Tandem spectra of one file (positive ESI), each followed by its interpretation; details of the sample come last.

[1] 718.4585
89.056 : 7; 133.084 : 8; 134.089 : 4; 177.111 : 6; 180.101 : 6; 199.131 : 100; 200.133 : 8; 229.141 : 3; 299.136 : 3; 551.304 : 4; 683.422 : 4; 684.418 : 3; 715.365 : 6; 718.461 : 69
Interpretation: Tentative composition C33H68NO15+. A better scan would help confirm this. Retention time: 4.2 min.
Annotated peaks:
177.111: C8H17O4+
180.101: C10H14NO2+
199.131: C11H19O3+
718.461: C33H68NO15+ precursor

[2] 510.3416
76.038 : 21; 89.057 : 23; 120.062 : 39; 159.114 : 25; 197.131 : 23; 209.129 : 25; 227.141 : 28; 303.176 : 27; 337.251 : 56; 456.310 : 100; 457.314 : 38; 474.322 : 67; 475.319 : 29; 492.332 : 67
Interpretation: Tentative composition C28H48NO7+. Class: Steroids and steroid derivatives. Retention time: 4.2 min.
Possible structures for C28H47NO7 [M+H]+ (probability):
CC(CCC(=O)NC(CCO)C(=O)O)C1CCC2C3C(O)CC4CC(O)CCC4(C)C3CC(O)C12C (in silico), p=0.11
Thr-CA, CC(O)C(NC(=O)CCC(C)C1CCC2C3C(O)CC4CC(O)CCC4(C)C3CC(O)C12C)C(=O)O, p=0.07
none of these, p=0.82
Annotated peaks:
76.038: C2H6NO2+
159.114: C12H15+
197.131: C15H17+
209.129: C16H17+
227.141: C16H19O+
303.176: C15H27O6+
456.310: C28H42NO4+
474.322: C28H44NO5+
492.332: C28H46NO6+

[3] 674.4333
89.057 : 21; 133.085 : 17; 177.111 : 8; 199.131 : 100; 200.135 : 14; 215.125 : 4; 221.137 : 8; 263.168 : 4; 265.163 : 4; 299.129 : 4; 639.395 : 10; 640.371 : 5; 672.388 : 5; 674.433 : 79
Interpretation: Tentative composition C31H64NO14+. Retention time: 4.2 min.
Annotated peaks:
89.057: C4H9O2+
177.111: C8H17O4+
199.131: C11H19O3+
221.137: C10H21O5+
639.395: C31H59O13+
674.433: C31H64NO14+ precursor

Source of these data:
Organism: Homo sapiens
Mass spectrometer: maXis
Study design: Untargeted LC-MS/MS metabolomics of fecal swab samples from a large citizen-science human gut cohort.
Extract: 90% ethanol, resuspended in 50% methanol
Clinical group: unhealthy (not otherwise specified)
Material: feces
Project: AmericanGut3K dataset
MassIVE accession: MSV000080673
